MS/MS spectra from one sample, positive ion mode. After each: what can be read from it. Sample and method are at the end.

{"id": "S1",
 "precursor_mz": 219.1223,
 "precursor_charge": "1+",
 "peak_list": [[59.0498, 57, "C3H7O+"], [67.0548, 49, "C5H7+"], [73.0288, 79, "C3H5O2+"], [79.0546, 56, "C6H7+"], [81.0703, 70, "C6H9+"], [87.0444, 999, "C4H7O2+"], [91.0545, 65, "C7H7+"], [93.0700, 63, "C7H9+"], [95.0858, 47, "C7H11+"], [105.0700, 52, "C8H9+"], [107.0493, 236, "C7H7O+"], [107.0858, 42, "C8H11+"], [117.0700, 43, "C9H9+"], [121.1012, 40, "C9H13+"], [131.0854, 47], [145.1012, 32], [201.1634, 44], [203.1418, 38]]}
Interpretation: Best ion formula, uncertain: C10H19O5+. Estimated probability 0.70. tR 0.1 min.

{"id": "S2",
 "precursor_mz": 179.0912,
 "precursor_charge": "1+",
 "peak_list": [[55.0548, 73, "C4H7+"], [57.0706, 67, "C4H9+"], [67.0548, 235, "C5H7+"], [73.0289, 999, "C3H5O2+"], [79.0546, 127, "C6H7+"], [81.0703, 327, "C6H9+"], [89.0602, 72, "C4H9O2+"], [91.0544, 128], [93.0700, 76], [95.0494, 108, "C6H7O+"], [95.0858, 317], [105.0701, 169], [109.0649, 77], [109.1013, 150], [119.0854, 98], [123.0441, 116], [133.1010, 73], [161.1324, 72]]}
Interpretation: Best ion formula, uncertain: C7H15O5+. Estimated probability 0.69. tR 0.1 min.
Possible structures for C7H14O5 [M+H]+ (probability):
- 2-[2-(2-hydroxyethoxy)ethoxy]ethyl formate, O=COCCOCCOCCO 13%
- something else 87%

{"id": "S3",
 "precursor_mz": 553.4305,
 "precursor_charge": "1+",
 "peak_list": [[87.0445, 65, "C4H7O2+"], [89.0600, 999, "C4H9O2+"], [133.0858, 665], [177.1118, 168, "C8H17O4+"], [327.2005, 27], [371.2253, 119]]}
Interpretation: C29H61O9+; most likely C29H60O9 as [M+H]+. No structure assigned. Estimated probability 0.82. tR 0.1 min.
Possible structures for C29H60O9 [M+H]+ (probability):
- CCCCCCCCCCCC(C)OCCOCCOCCOCCOCCOCCOCCOCCO 14%
- CCCCCCCCCCCCCOCCOCCOCCOCCOCCOCCOCCOCCO 11%
- something else 75%

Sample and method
Acquired on: q-exactive plus
Run type: pooled QC
Data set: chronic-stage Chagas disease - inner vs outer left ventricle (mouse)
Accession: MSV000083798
